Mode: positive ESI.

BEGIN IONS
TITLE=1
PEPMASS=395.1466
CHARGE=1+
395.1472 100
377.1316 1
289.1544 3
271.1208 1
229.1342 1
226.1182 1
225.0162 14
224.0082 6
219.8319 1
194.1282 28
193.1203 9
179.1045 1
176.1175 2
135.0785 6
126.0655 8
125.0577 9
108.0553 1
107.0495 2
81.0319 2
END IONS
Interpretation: The ion is C21H24NaO6+. Likely class: Coumarins and derivatives. (p = 1.00). Retention time: 4.2 min.
Fragment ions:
395.1472 = C21H24NaO6+ (precursor)
225.0162 = C11H6NaO4+
193.1203 = C10H18NaO2+
179.1045 = C9H16NaO2+
135.0785 = C7H12NaO+
125.0577 = C5H10NaO2+
107.0495 = C7H7O+
81.0319 = C3H6NaO+

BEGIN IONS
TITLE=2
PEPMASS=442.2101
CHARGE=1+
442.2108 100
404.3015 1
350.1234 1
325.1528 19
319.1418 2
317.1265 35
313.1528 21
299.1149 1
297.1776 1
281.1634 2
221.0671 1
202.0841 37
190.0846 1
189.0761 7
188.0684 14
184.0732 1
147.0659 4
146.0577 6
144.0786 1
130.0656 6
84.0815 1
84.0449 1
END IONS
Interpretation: Likely formula C25H29N3O3 ([M+Na]+, ion C25H29N3NaO3+). (p = 0.78). Retention time: 4.1 min.
Fragment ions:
442.2108 = C25H29N3NaO3+ (precursor)
325.1528 = C17H22N2NaO3+
319.1418 = C18H20N2NaO2+
317.1265 = C18H18N2NaO2+
313.1528 = C16H22N2NaO3+
281.1634 = C16H22N2NaO+
202.0841 = C10H13NNaO2+
189.0761 = C9H12NNaO2+•
188.0684 = C9H11NNaO2+
146.0577 = C7H9NNaO+
130.0656 = C9H8N+

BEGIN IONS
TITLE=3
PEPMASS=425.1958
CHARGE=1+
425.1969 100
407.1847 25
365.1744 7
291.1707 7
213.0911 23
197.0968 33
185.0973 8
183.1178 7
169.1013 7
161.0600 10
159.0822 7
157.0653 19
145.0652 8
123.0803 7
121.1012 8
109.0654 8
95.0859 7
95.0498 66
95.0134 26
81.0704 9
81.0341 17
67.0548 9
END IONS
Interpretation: Likely formula C25H28O6 ([M+H]+, ion C25H29O6+). (p = 0.82). Retention time: 4.2 min.
Fragment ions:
425.1969 = C25H29O6+ (precursor)
213.0911 = C14H13O2+
197.0968 = C14H13O+
185.0973 = C13H13O+
183.1178 = C14H15+
169.1013 = C13H13+
161.0600 = C10H9O2+
157.0653 = C11H9O+
145.0652 = C10H9O+
123.0803 = C8H11O+
121.1012 = C9H13+
109.0654 = C7H9O+
95.0859 = C7H11+
95.0498 = C6H7O+
95.0134 = C5H3O2+
81.0704 = C6H9+
81.0341 = C5H5O+
67.0548 = C5H7+
Structure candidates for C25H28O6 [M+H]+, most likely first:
CC1(C)OC(=O)C=CC2(C)C3CCC4(C)C(C(=O)OC4c4ccoc4)C3=CC(=O)CC12 (0.30)
CC1(C)OC2(CC3=CCCC45CC34C(OC5c3ccoc3)O2)CC1C1(C)C=CC(=O)O1 (0.19)
CC1(C)C(=O)C=CC2(C)C3CCC4(C)C(c5ccoc5)OC(=O)C5OC54C3C(=O)CC12 (0.07)
CC1(C)C(=O)C2C=C3C4CC(=O)OC(c5ccoc5)C4(C)CCC3C(C)(C2=O)C1C=O (0.03)
other (0.41)

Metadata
Sample origin: Homo sapiens
MS platform: Q Exactive
Sample: treatment: anti-inflammatory diet; method: C18 reverse phase, ESI positive, Q Exactive; time: visit T1; clinical group: rheumatoid arthritis; extract: methanol-water (1:1); material: feces
Title: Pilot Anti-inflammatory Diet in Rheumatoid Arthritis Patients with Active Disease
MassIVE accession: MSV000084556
